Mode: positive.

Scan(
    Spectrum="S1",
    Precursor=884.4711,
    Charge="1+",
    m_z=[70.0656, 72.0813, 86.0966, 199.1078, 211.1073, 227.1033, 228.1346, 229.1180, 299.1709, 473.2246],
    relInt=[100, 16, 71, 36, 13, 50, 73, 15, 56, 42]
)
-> C39H66N9O14+; most likely C39H65N9O14 as [M+H]+. No structure assigned. RT 154 s.

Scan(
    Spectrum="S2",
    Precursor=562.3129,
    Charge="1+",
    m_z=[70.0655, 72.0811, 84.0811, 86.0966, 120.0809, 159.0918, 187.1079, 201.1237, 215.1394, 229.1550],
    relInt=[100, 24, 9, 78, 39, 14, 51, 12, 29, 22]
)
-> By mass alone: 159.0918 C10H11N2+, 86.0966 C5H12N+, 84.0811 C5H10N+, 72.0811 C4H10N+, 70.0655 C4H8N+. Commonly read as 86.0966 (leucine or isoleucine immonium), 70.0655 (proline immonium), though other structures fit. RT 155 s.

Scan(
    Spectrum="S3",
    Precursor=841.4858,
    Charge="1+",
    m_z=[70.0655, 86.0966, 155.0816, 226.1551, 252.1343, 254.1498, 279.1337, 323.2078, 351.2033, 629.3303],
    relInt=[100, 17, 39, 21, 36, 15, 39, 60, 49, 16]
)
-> C42H65N8O10+; most likely C42H64N8O10 as [M+H]+. No structure assigned. RT 157 s.

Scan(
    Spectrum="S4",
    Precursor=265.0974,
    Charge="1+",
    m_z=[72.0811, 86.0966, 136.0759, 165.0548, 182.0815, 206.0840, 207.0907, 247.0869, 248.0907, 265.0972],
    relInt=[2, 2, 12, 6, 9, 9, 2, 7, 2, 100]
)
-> Losses from the precursor: H2O to 247.0869. C16H13N2O2+; most likely C16H12N2O2 as [M+H]+. No structure assigned. RT 159 s.

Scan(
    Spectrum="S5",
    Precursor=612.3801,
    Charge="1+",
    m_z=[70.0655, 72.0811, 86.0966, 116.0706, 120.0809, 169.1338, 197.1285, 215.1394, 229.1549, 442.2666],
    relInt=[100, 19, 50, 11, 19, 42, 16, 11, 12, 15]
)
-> By mass alone: 116.0706 C5H10NO2+, 86.0966 C5H12N+, 72.0811 C4H10N+, 70.0655 C4H8N+. Commonly read as 86.0966 (leucine or isoleucine immonium), 70.0655 (proline immonium), though other structures fit. RT 159 s.

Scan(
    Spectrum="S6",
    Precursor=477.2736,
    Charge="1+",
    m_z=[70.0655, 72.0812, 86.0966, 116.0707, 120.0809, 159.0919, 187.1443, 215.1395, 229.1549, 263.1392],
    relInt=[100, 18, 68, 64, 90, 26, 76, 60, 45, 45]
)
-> Tentative composition C21H41N4O6S+. The call may need more than this one scan. RT 162 s.

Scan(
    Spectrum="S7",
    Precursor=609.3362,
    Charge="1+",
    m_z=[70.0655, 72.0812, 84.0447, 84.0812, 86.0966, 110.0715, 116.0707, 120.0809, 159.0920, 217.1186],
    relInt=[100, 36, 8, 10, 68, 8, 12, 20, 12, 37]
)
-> By mass alone: 159.0920 C10H11N2+, 116.0707 C5H10NO2+, 86.0966 C5H12N+, 72.0812 C4H10N+, 70.0655 C4H8N+. Commonly read as 86.0966 (leucine or isoleucine immonium), 70.0655 (proline immonium), though other structures fit. RT 162 s.

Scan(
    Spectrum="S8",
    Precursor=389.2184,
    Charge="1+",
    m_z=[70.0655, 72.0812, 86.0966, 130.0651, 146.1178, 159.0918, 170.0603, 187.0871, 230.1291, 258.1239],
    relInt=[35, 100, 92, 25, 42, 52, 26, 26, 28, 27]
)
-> Tentatively CCC(C)C(NC(=O)C(C)NC(=O)C(N)Cc1c[nH]c2ccccc12)C(=O)O or a related isomer (C20H28N4O4, [M+H]+). RT 162 s.
Chance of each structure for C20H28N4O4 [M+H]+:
- CCC(C)C(NC(=O)C(C)NC(=O)C(N)Cc1c[nH]c2ccccc12)C(=O)O 0.40
- CC(C)CC(NC(=O)C(C)NC(=O)C(N)Cc1c[nH]c2ccccc12)C(=O)O 0.06
- none of these 0.54

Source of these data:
Species: Mus musculus
Instrument: Q Exactive
This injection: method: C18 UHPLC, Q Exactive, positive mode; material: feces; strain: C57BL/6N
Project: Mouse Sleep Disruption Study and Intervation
